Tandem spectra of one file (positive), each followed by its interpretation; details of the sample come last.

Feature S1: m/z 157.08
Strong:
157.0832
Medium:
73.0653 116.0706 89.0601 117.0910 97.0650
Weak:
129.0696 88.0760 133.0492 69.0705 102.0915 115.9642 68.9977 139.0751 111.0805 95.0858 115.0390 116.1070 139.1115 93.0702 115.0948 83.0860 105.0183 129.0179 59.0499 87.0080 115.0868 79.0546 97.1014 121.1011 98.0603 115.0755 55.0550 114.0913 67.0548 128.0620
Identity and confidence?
Fragments with one fitting formula: 95.0858 C7H11+, 93.0702 C7H9+. It comes off at 52.2 min.

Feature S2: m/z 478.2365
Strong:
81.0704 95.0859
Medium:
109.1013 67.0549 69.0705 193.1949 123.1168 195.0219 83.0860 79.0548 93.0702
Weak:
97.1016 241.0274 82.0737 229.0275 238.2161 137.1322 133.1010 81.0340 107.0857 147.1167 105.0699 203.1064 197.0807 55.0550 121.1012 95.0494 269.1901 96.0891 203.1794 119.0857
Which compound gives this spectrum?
Fragments with one fitting formula: 123.1168 C9H15+, 109.1013 C8H13+, 95.0859 C7H11+, 93.0702 C7H9+. It comes off at 52.3 min.

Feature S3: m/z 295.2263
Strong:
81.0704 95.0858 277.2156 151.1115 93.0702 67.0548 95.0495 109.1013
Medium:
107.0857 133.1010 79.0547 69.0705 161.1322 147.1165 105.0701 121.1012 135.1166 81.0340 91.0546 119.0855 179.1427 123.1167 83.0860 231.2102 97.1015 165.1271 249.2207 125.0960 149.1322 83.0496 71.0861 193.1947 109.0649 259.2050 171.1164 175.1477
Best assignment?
Fragments with one fitting formula: 165.1271 C11H17O+, 161.1322 C12H17+, 151.1115 C10H15O+, 149.1322 C11H17+, 147.1165 C11H15+, 135.1166 C10H15+, 133.1010 C10H13+, 125.0960 C8H13O+, 123.1167 C9H15+, 121.1012 C9H13+, 119.0855 C9H11+, 109.1013 C8H13+, 109.0649 C7H9O+, 107.0857 C8H11+, 105.0701 C8H9+, 97.1015 C7H13+, 95.0858 C7H11+, 95.0495 C6H7O+, 93.0702 C7H9+, 91.0546 C7H7+. It comes off at 52.2 min.

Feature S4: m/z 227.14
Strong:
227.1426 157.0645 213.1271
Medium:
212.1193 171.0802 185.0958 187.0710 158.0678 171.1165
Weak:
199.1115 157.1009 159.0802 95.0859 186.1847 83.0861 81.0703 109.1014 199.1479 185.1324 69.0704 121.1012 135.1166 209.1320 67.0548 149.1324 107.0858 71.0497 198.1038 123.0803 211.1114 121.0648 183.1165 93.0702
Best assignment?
Fragments with one fitting formula: 171.1165 C13H15+, 157.1009 C12H13+, 95.0859 C7H11+. It comes off at 52.2 min.

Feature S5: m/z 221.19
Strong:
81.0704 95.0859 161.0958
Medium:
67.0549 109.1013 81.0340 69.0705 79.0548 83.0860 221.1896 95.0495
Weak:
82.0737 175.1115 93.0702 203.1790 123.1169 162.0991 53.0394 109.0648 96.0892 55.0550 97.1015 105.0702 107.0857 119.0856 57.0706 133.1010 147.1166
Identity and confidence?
Fragments with one fitting formula: 109.1013 C8H13+, 95.0859 C7H11+, 95.0495 C6H7O+. It comes off at 52.2 min.

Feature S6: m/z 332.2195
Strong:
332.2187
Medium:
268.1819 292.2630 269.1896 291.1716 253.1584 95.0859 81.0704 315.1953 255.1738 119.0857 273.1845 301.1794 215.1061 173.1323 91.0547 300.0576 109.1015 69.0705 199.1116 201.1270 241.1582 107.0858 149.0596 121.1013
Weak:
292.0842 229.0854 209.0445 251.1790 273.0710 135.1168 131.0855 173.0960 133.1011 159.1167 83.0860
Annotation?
Fragments with one fitting formula: 135.1168 C10H15+, 133.1011 C10H13+, 131.0855 C10H11+, 121.1013 C9H13+, 119.0857 C9H11+, 109.1015 C8H13+, 107.0858 C8H11+. It comes off at 52.2 min.

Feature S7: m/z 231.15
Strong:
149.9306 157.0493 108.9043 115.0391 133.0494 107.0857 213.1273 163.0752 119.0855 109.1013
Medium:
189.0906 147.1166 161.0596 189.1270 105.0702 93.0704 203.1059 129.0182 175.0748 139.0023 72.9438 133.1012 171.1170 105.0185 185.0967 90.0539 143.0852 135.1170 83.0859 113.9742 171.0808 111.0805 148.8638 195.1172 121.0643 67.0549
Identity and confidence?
Fragments with one fitting formula: 171.1170 C13H15+, 147.1166 C11H15+, 143.0852 C11H11+, 135.1170 C10H15+, 133.1012 C10H13+, 121.0643 C8H9O+, 119.0855 C9H11+, 111.0805 C7H11O+, 109.1013 C8H13+, 107.0857 C8H11+, 105.0702 C8H9+. It comes off at 52.2 min.

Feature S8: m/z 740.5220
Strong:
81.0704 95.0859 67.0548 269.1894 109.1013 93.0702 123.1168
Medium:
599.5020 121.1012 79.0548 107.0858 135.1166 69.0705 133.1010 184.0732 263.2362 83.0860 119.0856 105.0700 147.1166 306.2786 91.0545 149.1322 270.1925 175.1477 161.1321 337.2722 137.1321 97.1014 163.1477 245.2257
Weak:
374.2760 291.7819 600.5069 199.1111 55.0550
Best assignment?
Fragments with one fitting formula: 163.1477 C12H19+, 161.1321 C12H17+, 149.1322 C11H17+, 147.1166 C11H15+, 137.1321 C10H17+, 135.1166 C10H15+, 133.1010 C10H13+, 123.1168 C9H15+, 121.1012 C9H13+, 119.0856 C9H11+, 109.1013 C8H13+, 107.0858 C8H11+, 105.0700 C8H9+, 97.1014 C7H13+, 95.0859 C7H11+, 93.0702 C7H9+, 91.0545 C7H7+. It comes off at 52.3 min.

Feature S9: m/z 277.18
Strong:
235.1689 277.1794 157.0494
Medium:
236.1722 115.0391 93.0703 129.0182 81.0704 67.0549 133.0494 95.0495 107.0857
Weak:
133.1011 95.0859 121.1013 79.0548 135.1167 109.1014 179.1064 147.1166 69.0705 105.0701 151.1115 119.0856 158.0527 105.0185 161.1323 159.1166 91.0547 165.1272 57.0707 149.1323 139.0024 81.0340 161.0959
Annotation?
Fragments with one fitting formula: 115.0391 C5H7O3+, 107.0857 C8H11+, 95.0495 C6H7O+. It comes off at 52.2 min.

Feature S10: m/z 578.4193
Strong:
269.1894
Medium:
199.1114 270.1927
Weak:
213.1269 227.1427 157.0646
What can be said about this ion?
No annotation. It comes off at 52.1 min.

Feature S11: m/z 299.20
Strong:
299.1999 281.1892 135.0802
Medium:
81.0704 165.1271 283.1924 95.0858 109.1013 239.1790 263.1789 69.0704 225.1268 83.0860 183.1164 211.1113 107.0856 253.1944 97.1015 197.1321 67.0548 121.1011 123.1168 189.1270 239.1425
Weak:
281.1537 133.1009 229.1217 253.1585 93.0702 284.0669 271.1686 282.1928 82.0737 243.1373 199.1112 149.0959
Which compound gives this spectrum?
Fragments with one fitting formula: 165.1271 C11H17O+, 149.0959 C10H13O+, 135.0802 C9H11O+, 133.1009 C10H13+, 123.1168 C9H15+, 121.1011 C9H13+, 109.1013 C8H13+, 107.0856 C8H11+, 97.1015 C7H13+, 95.0858 C7H11+, 93.0702 C7H9+. It comes off at 52.2 min.

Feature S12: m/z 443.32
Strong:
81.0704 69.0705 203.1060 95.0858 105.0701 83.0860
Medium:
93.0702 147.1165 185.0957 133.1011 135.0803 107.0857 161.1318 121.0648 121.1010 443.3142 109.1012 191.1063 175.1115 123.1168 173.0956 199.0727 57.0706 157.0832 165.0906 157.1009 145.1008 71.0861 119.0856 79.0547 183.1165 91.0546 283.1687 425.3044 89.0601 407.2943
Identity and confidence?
Fragments with one fitting formula: 173.0956 C12H13O+, 157.1009 C12H13+, 147.1165 C11H15+, 145.1008 C11H13+, 135.0803 C9H11O+, 133.1011 C10H13+, 123.1168 C9H15+, 121.1010 C9H13+, 121.0648 C8H9O+, 119.0856 C9H11+, 109.1012 C8H13+, 107.0857 C8H11+, 105.0701 C8H9+, 95.0858 C7H11+, 93.0702 C7H9+, 91.0546 C7H7+. It comes off at 52.3 min.

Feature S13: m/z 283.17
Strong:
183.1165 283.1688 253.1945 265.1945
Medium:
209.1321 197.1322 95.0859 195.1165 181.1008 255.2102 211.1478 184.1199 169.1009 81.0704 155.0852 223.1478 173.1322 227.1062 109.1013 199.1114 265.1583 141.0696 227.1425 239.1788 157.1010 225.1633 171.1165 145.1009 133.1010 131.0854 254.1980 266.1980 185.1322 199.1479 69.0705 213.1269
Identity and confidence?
Fragments with one fitting formula: 173.1322 C13H17+, 171.1165 C13H15+, 169.1009 C13H13+, 157.1010 C12H13+, 155.0852 C12H11+, 145.1009 C11H13+, 141.0696 C11H9+, 133.1010 C10H13+, 131.0854 C10H11+, 109.1013 C8H13+, 95.0859 C7H11+. It comes off at 52.3 min.

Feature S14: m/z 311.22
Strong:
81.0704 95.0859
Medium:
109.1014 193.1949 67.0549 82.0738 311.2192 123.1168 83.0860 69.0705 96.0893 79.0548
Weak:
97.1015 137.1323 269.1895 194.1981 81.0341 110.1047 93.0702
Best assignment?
Fragments with one fitting formula: 123.1168 C9H15+, 109.1014 C8H13+, 95.0859 C7H11+. It comes off at 52.2 min.

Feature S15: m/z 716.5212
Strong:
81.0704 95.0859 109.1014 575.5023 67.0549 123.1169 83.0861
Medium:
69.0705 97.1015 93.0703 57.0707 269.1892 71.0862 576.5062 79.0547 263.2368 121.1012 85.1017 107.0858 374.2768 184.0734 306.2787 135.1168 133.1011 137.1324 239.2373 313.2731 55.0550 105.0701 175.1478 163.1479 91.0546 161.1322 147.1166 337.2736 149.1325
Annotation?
Fragments with one fitting formula: 163.1479 C12H19+, 161.1322 C12H17+, 149.1325 C11H17+, 147.1166 C11H15+, 137.1324 C10H17+, 135.1168 C10H15+, 133.1011 C10H13+, 123.1169 C9H15+, 121.1012 C9H13+, 109.1014 C8H13+, 107.0858 C8H11+, 105.0701 C8H9+, 97.1015 C7H13+, 95.0859 C7H11+. It comes off at 52.3 min.

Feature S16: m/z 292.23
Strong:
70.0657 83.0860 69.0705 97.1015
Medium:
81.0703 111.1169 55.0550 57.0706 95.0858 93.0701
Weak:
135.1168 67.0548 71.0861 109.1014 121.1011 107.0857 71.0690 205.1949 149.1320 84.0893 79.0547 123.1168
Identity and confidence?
Unassigned. It comes off at 52.2 min.

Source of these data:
Source: Aspergillus wentii
Instrument: Q Exactive
Title: FAC-MS A terreus
Accession: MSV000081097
